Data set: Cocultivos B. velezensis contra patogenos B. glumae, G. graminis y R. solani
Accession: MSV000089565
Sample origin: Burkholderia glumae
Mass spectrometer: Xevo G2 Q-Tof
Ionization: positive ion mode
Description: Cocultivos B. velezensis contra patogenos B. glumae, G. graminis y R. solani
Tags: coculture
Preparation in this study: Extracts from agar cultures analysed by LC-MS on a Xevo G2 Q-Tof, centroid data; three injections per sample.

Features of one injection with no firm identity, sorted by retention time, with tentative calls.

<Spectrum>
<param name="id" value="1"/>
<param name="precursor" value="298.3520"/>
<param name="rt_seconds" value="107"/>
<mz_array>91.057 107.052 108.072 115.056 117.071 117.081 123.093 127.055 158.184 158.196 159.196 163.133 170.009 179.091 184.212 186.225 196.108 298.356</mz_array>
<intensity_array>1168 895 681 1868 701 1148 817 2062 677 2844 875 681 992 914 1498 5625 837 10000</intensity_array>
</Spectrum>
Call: No annotation.

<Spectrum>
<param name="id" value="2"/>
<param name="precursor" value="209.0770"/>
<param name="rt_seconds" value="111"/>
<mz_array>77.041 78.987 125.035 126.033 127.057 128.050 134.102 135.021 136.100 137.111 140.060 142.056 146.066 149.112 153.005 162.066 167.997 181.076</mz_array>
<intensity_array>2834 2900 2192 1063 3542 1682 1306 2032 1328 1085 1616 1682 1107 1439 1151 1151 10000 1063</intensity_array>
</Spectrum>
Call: No annotation.

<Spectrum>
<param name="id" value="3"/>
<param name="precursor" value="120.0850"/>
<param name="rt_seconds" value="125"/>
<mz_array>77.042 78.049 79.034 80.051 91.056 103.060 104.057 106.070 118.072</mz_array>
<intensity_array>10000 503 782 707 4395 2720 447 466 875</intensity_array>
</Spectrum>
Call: Ion formula probably C5H14NS+. Possibly formed in the source.
Assigned peaks: 77.042 C3H9S+ (loss of C2H5N); 106.070 C4H12NS+ (loss of CH2)

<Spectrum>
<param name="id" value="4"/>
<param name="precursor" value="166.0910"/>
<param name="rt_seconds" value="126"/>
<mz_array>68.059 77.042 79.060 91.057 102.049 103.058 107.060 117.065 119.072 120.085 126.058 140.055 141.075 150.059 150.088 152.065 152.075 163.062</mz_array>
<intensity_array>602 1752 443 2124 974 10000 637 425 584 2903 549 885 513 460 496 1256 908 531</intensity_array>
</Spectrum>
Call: C6H16NO2S+; most likely C6H15NO2S as [M+H]+. No structure assigned.
Structure candidates for C6H15NO2S [M+H]+, most likely first: C[SH](C)CCC(N)C(=O)O: 29%; not listed: 71%
Assigned peaks: 77.042 C3H9S+ (loss of C3H7NO2); 91.057 C4H11S+ (loss of C2H5NO2); 103.058 C5H11S+ (loss of CH5NO2); 120.085 C5H14NS+ (loss of CH2O2); 150.059 C5H12NO2S+ (loss of CH4); 152.075 C5H14NO2S+ (loss of CH2)

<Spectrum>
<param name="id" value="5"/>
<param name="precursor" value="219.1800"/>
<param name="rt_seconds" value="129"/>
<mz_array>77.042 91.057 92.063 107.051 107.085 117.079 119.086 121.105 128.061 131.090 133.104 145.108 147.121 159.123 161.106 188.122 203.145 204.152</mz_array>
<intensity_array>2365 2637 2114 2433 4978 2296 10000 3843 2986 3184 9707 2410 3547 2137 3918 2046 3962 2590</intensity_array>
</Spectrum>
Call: Not annotated.

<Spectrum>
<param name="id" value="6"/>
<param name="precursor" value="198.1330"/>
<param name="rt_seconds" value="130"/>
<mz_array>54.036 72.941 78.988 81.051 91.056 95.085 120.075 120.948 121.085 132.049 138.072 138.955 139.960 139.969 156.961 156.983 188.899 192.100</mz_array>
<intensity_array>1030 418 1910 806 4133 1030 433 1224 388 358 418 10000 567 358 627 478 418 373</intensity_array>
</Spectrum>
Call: Ion formula probably C11H20NS+. A better scan would help confirm this. Much of the strong signal is not assigned to this ion.

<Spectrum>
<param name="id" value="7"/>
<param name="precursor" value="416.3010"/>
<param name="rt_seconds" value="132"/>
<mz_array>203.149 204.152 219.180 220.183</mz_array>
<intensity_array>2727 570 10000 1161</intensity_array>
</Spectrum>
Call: Candidate ion formulas, none certain: C26H42NOS+ (69% of fragment height).

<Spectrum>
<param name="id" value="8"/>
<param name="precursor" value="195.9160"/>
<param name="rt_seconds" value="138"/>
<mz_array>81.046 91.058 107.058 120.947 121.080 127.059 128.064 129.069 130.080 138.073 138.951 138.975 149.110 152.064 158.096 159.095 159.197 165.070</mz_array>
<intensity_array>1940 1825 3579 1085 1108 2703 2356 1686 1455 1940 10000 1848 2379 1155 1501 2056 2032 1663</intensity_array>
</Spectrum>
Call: Likely inorganic or metal-containing ion. A better scan would help confirm this.

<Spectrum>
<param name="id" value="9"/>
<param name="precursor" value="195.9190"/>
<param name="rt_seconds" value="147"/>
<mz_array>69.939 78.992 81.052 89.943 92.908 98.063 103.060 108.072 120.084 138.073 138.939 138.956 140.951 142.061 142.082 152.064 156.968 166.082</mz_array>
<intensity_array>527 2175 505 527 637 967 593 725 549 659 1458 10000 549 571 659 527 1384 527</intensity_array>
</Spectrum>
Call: Likely inorganic or metal-containing ion. A better scan would help confirm this.

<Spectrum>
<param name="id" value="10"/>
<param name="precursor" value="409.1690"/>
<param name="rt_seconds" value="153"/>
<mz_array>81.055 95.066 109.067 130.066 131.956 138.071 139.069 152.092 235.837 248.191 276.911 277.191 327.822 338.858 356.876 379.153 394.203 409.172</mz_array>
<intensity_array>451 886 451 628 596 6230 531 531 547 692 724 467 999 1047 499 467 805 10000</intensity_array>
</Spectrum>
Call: Low-mass fragments fit 130.066 C9H8N+.

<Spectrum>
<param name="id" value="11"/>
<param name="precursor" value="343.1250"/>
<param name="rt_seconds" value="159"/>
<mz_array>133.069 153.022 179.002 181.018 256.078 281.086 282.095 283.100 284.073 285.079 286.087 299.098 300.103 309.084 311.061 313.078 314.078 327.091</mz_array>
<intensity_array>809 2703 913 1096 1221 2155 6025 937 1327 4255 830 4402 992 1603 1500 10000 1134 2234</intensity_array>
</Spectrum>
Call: Likely metal adduct ion.

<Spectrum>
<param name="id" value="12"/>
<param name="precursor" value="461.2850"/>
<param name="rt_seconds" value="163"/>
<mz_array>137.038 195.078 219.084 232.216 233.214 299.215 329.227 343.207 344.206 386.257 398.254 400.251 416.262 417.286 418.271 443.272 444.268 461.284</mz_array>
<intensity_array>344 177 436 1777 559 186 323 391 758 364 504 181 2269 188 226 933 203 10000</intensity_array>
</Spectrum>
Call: Neutral losses: H2O to 443.272, CH3NO to 416.262.

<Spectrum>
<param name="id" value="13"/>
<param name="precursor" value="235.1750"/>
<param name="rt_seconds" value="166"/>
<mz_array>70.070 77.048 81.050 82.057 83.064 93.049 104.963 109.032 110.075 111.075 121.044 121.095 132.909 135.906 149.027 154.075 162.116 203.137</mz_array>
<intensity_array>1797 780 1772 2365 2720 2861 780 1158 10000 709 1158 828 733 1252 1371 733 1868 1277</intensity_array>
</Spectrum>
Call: Unassigned.

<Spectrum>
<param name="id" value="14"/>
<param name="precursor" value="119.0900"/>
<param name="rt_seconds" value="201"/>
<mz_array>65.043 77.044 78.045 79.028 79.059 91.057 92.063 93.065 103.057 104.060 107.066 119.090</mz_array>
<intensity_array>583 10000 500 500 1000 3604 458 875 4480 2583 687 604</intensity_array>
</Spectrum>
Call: Ion formula probably C6H15S+. This spectrum alone may not be enough to confirm it. Much of the strong signal is not assigned to this ion.

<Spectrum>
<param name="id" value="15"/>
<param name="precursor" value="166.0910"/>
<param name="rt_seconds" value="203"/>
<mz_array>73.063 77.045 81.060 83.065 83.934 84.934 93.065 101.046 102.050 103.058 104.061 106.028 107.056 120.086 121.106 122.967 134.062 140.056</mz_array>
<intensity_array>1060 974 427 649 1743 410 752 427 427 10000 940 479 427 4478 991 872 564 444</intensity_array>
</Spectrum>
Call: C6H16NO2S+; most likely C6H15NO2S as [M+H]+. No structure assigned.
Structure candidates for C6H15NO2S [M+H]+, most likely first: C[SH](C)CCC(N)C(=O)O: 22%; not listed: 78%
Assigned peaks: 103.058 C5H11S+ (loss of CH5NO2); 120.086 C5H14NS+ (loss of CH2O2)
